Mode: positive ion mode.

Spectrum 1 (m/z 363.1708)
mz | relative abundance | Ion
252.0484 | 10 | 
251.0462 | 100 | C12H12O4P+
233.0354 | 8 | C12H10O3P+
153.0694 | 10 | C12H9+
152.0615 | 4 | 
Annotation: [M+H]+ of C20H27O4P, probably 2-Ethylhexyl diphenyl phosphate, CCCCC(CC)COP(=O)(Oc1ccccc1)Oc1ccccc1. Class: Organic phosphoric acids and derivatives. Confidence 0.87. Elutes at 559 s.
Possible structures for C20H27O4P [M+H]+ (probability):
2-Ethylhexyl diphenyl phosphate, CCCCC(CC)COP(=O)(Oc1ccccc1)Oc1ccccc1 (87%)
octyl diphenyl phosphate, CCCCCCCCOP(=O)(Oc1ccccc1)Oc1ccccc1 (4%)
not listed (9%)

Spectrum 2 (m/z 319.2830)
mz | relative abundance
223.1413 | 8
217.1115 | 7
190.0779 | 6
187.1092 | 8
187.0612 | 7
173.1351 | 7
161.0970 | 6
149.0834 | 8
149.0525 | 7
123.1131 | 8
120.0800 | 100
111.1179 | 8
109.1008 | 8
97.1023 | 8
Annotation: Low-mass fragments fit 120.0800 C8H10N+, 109.1008 C8H13+. Elutes at 563 s.

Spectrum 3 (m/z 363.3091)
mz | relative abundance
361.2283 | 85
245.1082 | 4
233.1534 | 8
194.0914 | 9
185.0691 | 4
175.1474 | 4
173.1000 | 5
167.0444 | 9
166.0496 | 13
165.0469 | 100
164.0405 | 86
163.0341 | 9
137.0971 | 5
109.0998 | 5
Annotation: Ion formula probably C20H43O5+. This ion alone may not settle the call. Much of the strong signal is not assigned to this ion. Elutes at 564 s.

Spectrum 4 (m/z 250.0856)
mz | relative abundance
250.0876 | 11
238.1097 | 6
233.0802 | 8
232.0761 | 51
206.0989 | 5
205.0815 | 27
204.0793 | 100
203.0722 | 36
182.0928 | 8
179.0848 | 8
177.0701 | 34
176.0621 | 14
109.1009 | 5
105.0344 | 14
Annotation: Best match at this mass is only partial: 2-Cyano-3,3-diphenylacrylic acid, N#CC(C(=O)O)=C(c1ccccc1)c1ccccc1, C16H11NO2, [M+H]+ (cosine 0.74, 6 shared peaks). Ranked ion formulas (unconfirmed): C16H12NO2+, score 0.95. Top candidate: [M+H]+ of C16H11NO2. If C16H12NO2+: main product ions: 232.0761 C16H10NO+, 204.0793 C15H10N+, 179.0848 C14H11+, 177.0701 C14H9+. Precursor loses H2O to 232.0761, CH2O2 to 204.0793. Elutes at 569 s.

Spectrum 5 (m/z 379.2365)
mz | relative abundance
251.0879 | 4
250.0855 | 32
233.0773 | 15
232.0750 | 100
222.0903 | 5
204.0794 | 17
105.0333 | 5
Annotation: Octocrylene, CCCCC(CC)COC(=O)C(C#N)=C(c1ccccc1)c1ccccc1; C24H27NO2, [M+NH4]+. No standard was run. Much of the strong signal is not assigned to this ion. Elutes at 569 s.

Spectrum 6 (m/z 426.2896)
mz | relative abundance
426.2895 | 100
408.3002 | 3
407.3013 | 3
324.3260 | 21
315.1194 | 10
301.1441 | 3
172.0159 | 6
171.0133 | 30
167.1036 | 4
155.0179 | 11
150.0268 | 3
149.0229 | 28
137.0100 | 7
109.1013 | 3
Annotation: Low-mass fragments fit 109.1013 C8H13+. Elutes at 575 s.

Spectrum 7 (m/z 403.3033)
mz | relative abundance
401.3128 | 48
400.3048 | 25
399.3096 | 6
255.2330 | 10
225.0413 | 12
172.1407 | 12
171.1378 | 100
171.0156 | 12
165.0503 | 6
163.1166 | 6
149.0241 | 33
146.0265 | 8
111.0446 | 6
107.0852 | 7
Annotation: [M+H]+ of C22H42O6; a weak lead is Triethylene glycol bis(2-ethylhexanoate), CCCCC(CC)C(=O)OCCOCCOCCOC(=O)C(CC)CCCC or something close to it. Elutes at 576 s.

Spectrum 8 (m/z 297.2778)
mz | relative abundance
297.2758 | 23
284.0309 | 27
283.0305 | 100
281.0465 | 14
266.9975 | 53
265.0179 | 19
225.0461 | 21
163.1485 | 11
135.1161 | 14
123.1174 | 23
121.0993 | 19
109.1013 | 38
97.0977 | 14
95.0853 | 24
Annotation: Ion formula probably C19H37O2+. Much of the strong signal is not assigned to this ion. Elutes at 579 s.

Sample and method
Organism: Staphylococcus aureus
Mass spectrometer: maXis
Preparation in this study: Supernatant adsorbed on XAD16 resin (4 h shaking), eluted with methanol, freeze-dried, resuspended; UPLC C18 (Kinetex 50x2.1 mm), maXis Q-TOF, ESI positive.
Run details: medium: BHI liquid medium; method: C18 reversed phase, ESI positive, maXis Q-TOF; setting: anaerobic culture; strain: JE2; material: culture supernatant XAD16 extract; treatment: monoculture
Title: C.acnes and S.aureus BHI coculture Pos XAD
